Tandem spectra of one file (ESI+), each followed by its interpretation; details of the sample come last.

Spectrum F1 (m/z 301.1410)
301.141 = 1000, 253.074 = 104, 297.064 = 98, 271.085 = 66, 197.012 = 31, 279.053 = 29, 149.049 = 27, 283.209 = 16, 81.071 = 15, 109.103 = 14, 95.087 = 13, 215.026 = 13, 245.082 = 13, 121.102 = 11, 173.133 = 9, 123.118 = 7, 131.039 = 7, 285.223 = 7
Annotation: Reads as metal adduct ion. RT 6.7 min.

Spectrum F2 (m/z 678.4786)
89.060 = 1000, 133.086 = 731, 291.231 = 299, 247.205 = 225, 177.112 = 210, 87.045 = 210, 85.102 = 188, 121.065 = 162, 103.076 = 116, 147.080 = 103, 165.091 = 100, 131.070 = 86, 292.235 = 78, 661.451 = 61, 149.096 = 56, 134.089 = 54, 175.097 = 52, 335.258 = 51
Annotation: Tentatively CCCCCCCCCc1ccc(OCCOCCOCCOCCOCCOCCOCCOCCOCCOCCO)cc1 or a related isomer (C35H64O11, [M+NH4]+). RT 6.7 min.
Structure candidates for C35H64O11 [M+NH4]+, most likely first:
- CCCCCCCCCc1ccc(OCCOCCOCCOCCOCCOCCOCCOCCOCCOCCO)cc1 18%
- CCCCCCC(C)(C)c1ccc(OCCOCCOCCOCCOCCOCCOCCOCCOCCOCCO)cc1 14%
- CC(C)CC(C)CC(C)c1ccc(OCCOCCOCCOCCOCCOCCOCCOCCOCCOCCO)cc1 6%
- none of these 62%
Peak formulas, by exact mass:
- 661.451 C35H65O11+
- 335.258 C21H35O3+
- 291.231 C19H31O2+
- 247.205 C17H27O+
- 177.112 C8H17O4+
- 175.097 C8H15O4+
- 165.091 C10H13O2+
- 149.096 C10H13O+
- 147.080 C10H11O+
- 133.086 C6H13O3+
- 131.070 C6H11O3+
- 121.065 C8H9O+
- 103.076 C5H11O2+
- 89.060 C4H9O2+
- 87.045 C4H7O2+
- 85.102 C6H13+

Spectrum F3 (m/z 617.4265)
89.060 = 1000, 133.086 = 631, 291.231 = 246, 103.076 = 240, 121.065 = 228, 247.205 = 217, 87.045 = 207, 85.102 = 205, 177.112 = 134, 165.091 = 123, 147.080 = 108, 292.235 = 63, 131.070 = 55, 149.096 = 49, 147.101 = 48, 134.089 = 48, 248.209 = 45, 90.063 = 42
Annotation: Tentatively Nonoxynol-9, CCCCCCCCCc1ccc(OCCOCCOCCOCCOCCOCCOCCOCCOCCO)cc1 or a related isomer (C33H60O10, [M+H]+). RT 6.7 min.
Peak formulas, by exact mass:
- 291.231 C19H31O2+
- 247.205 C17H27O+
- 177.112 C8H17O4+
- 165.091 C10H13O2+
- 149.096 C10H13O+
- 147.101 C7H15O3+
- 147.080 C10H11O+
- 133.086 C6H13O3+
- 131.070 C6H11O3+
- 121.065 C8H9O+
- 103.076 C5H11O2+
- 89.060 C4H9O2+
- 87.045 C4H7O2+
- 85.102 C6H13+

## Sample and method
Species: Homo sapiens
Instrument: Q Exactive
Preparation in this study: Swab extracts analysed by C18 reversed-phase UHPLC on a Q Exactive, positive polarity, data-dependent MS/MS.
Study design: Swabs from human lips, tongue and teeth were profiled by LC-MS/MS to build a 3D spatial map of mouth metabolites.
Material: mouth swab
Method: C18 RP-UHPLC, Q Exactive, positive mode
Title: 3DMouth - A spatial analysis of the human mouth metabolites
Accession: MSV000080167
